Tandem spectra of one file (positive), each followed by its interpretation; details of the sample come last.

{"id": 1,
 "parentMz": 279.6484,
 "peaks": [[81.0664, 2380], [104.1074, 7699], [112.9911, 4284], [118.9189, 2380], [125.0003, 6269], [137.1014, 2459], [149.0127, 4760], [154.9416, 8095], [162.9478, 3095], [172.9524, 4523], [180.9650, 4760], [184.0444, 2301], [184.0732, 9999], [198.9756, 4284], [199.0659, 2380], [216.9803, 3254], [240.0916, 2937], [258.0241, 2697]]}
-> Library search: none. No formula scored well. Elutes at 8.0 min.

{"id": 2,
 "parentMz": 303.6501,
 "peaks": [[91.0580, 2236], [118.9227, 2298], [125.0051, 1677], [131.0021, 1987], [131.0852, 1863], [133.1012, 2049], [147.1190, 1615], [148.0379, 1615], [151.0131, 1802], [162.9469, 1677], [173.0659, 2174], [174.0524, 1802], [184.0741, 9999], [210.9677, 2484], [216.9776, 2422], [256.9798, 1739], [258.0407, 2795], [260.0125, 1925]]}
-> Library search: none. No formula scored well. Elutes at 8.1 min.

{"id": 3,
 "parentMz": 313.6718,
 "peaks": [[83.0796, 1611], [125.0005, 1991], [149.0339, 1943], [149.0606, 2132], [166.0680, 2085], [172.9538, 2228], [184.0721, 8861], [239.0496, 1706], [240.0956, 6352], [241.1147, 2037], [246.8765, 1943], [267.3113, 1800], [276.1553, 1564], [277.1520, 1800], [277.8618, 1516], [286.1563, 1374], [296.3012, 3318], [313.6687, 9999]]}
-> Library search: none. No formula scored well. Elutes at 8.1 min.

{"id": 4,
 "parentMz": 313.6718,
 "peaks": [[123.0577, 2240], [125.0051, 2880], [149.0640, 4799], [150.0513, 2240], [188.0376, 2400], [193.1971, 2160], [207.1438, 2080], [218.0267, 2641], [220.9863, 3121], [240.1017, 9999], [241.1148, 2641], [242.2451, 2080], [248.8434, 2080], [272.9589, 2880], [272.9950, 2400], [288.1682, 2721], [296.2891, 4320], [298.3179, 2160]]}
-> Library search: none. No formula scored well. Elutes at 8.2 min.

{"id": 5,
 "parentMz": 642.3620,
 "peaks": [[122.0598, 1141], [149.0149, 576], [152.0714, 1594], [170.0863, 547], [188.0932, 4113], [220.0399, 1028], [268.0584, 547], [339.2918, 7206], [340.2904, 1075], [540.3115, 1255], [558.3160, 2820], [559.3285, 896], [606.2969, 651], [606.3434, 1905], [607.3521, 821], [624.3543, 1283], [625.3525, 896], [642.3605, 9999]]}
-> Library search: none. No formula scored well. Precursor loses H2O to 624.3543, 2 H2O to 606.3434. Small ions: 152.0714 C8H10NO2+. Elutes at 8.2 min.

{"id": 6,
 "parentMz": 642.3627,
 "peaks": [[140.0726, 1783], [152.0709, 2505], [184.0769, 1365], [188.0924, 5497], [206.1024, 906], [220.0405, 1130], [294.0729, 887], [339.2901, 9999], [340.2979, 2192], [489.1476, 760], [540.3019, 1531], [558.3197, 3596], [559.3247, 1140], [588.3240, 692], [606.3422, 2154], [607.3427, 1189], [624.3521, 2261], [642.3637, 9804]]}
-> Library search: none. No formula scored well. Precursor loses H2O to 624.3521, 2 H2O to 606.3422. Elutes at 8.2 min.

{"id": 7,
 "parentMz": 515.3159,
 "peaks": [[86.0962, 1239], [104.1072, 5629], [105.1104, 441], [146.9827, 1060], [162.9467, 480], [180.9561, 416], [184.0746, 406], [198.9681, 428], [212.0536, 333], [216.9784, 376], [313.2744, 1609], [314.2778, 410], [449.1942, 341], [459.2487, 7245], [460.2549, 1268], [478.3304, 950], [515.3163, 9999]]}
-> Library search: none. No formula scored well. Small ions: 104.1072 C5H14NO+, 86.0962 C5H12N+. Elutes at 8.2 min.

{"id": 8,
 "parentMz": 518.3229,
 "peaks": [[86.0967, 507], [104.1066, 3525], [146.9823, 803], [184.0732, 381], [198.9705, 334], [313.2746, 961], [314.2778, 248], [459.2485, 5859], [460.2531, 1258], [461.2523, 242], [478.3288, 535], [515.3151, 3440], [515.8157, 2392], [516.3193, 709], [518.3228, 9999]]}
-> Likely the lipid LPC 16:0 (C24H50NO7P, [M+Na]+). Elutes at 8.3 min.
Assigned peaks: m/z 518.3228 precursor; m/z 459.2485 C21H41NaO7P+ (C3H9N lost); m/z 313.2746 C19H37O3+; m/z 146.9823 C2H5NaO4P+; m/z 104.1066 C5H14NO+; m/z 86.0967 C5H12N+

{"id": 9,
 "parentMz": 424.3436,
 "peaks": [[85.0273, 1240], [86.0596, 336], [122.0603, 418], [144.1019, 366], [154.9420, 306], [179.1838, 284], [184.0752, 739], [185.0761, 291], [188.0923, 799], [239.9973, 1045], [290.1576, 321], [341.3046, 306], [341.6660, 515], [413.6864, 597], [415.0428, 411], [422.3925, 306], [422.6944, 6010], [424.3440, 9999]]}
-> Ion formula probably C25H46NO4+. Elutes at 8.4 min.

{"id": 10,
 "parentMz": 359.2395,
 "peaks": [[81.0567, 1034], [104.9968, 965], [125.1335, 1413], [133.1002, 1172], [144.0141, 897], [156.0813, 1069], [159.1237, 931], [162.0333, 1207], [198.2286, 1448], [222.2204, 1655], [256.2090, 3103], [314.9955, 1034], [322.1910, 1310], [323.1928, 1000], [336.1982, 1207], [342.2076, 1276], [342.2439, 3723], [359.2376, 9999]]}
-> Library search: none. No formula scored well. Small ions: 159.1237 C6H15N4O+, 156.0813 C11H10N+, 125.1335 C9H17+. Elutes at 8.5 min.

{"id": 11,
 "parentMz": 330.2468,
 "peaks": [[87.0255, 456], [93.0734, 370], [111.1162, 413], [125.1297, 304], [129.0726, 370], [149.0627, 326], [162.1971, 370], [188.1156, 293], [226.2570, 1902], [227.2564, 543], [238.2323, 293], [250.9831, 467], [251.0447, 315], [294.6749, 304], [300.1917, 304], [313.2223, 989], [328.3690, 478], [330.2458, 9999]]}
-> Ion formula probably C18H36NO2S+. This scan alone may not settle the call. Elutes at 8.7 min.

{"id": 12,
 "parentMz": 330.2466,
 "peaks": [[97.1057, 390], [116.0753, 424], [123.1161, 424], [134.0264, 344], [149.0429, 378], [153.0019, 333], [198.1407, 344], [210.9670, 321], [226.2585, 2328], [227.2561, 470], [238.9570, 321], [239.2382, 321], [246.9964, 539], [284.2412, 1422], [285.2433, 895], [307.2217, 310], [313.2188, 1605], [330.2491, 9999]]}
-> Ion formula probably C18H36NO2S+. This scan alone may not settle the call. Elutes at 8.7 min.

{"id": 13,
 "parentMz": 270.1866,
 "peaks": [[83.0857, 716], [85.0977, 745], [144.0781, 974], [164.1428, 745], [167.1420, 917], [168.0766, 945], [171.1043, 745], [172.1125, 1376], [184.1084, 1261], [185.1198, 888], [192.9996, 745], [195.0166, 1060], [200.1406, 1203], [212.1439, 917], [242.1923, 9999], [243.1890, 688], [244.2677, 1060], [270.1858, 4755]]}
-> Ion formula probably C18H24NO+. This scan alone may not settle the call. Elutes at 8.7 min.

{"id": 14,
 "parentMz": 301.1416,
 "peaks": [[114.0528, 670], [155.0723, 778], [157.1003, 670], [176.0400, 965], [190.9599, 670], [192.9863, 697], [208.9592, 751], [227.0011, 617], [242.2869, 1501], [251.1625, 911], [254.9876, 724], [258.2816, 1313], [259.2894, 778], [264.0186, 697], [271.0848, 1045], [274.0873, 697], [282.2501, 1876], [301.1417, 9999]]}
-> Ion formula probably C16H22NaO4+. Another ion of the same compound would help confirm this. Elutes at 8.7 min.

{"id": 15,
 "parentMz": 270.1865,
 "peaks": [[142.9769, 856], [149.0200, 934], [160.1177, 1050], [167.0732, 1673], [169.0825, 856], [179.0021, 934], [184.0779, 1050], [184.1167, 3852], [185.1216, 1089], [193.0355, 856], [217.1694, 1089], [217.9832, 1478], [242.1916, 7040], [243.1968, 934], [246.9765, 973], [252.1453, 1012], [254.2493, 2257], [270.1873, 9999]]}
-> Ion formula probably C18H24NO+. Elutes at 8.8 min.

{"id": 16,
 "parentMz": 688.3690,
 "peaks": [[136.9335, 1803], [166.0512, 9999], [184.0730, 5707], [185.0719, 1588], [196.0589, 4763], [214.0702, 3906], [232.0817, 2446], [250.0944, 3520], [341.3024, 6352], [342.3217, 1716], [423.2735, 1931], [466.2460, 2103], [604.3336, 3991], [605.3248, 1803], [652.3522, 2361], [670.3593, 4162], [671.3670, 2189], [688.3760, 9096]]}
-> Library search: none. No formula scored well. Precursor loses H2O to 670.3593. Elutes at 8.8 min.

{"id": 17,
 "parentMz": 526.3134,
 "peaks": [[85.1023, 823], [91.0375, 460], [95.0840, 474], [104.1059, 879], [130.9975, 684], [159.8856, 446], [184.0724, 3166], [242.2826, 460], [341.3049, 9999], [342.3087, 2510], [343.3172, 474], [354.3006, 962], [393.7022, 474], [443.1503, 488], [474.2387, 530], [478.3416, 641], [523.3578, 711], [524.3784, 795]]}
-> Likely the lipid LPS 18:0 (C24H48NO9P, [M+H]+). Elutes at 8.8 min.
Assigned peaks: m/z 354.3006 C21H40NO3+; m/z 341.3049 C21H41O3+; m/z 184.0724 C5H15NO4P+; m/z 130.9975 C4H3O5+; m/z 104.1059 C5H14NO+; m/z 85.1023 C6H13+

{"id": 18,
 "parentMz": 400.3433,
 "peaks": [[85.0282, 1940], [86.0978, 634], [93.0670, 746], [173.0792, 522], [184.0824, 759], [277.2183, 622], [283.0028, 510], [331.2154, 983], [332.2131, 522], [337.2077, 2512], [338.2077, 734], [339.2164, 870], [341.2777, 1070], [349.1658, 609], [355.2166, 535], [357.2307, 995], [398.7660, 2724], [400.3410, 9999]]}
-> Ion formula probably C23H46NO4+. Elutes at 8.8 min.

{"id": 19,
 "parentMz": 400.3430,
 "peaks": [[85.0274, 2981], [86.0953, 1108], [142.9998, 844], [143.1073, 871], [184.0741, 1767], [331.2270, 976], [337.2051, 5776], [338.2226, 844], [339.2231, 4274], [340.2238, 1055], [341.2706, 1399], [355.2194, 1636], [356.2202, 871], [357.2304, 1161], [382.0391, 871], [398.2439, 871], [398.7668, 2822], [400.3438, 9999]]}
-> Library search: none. No formula scored well. Precursor loses C3H9N to 341.2706. Small ions: 143.1073 C8H15O2+. Elutes at 8.8 min.

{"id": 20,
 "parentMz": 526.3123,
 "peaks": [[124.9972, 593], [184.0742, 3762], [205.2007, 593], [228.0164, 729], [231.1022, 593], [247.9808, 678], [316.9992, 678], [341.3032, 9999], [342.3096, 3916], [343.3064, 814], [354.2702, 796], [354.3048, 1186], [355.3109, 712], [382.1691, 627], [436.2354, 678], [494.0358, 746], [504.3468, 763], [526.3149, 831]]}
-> A weak lead: LPS 18:0, C24H48NO9P, [M+H]+. Elutes at 8.8 min.
Assigned peaks: m/z 526.3149 precursor; m/z 341.3032 C21H41O3+; m/z 231.1022 C14H15O3+; m/z 184.0742 C5H15NO4P+

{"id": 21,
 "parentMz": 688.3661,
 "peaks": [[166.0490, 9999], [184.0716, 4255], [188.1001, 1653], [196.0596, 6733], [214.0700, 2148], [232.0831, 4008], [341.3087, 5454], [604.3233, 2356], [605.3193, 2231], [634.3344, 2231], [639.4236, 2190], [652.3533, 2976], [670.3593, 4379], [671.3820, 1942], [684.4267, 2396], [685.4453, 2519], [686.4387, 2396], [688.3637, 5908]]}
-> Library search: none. No formula scored well. Precursor loses 3 H2O to 634.3344. Elutes at 8.8 min.

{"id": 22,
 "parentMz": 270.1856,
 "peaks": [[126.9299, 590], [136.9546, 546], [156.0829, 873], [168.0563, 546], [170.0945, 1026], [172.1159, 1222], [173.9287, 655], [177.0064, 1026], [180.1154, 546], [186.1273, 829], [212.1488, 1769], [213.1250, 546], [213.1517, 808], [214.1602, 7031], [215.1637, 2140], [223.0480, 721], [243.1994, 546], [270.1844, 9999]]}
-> Composition C18H24NO+; not identified further. Elutes at 8.9 min.

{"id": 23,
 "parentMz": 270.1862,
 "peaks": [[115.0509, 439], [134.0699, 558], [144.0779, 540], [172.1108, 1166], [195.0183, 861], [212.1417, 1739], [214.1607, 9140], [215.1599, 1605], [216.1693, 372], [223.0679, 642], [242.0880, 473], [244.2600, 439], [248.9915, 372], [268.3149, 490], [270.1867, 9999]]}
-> Likely formula C18H23NO ([M+H]+, ion C18H24NO+). This scan alone may not settle the call. Elutes at 8.9 min.
Assigned peaks: m/z 270.1867 precursor; m/z 214.1607 C15H20N+ (C3H4O lost)

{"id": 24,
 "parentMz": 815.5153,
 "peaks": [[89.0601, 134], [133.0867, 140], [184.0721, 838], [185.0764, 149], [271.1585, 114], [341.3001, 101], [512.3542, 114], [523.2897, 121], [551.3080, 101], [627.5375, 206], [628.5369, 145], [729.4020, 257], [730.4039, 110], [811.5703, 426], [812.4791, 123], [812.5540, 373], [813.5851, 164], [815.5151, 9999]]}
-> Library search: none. No formula scored well. Small ions: 133.0867 C6H13O3+, 89.0601 C4H9O2+. Elutes at 9.0 min.

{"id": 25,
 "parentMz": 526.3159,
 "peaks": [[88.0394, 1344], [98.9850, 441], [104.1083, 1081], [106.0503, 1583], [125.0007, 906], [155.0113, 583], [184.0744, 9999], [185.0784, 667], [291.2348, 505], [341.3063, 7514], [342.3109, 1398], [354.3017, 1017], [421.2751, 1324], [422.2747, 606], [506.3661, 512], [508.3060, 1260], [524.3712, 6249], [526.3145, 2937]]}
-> Likely the lipid LPS 18:0 (C24H48NO9P, [M+H]+). Elutes at 9.0 min.
Assigned peaks: m/z 526.3145 precursor; m/z 508.3060 C24H47NO8P+ (H2O lost); m/z 354.3017 C21H40NO3+; m/z 341.3063 C21H41O3+; m/z 184.0744 C5H15NO4P+; m/z 155.0113 C3H8O5P+; m/z 125.0007 C2H6O4P+; m/z 106.0503 C3H8NO3+; m/z 98.9850 H4O4P+; m/z 88.0394 C3H6NO2+

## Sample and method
Sample origin: Mus musculus
Instrument: Bruker impact HD (Q-TOF)
Preparation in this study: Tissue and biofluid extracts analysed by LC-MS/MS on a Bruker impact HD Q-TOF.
Time: embryonic day 17.5
Material: fetal liver
Treatment: poly(I:C) (maternal immune stimulation)
Project: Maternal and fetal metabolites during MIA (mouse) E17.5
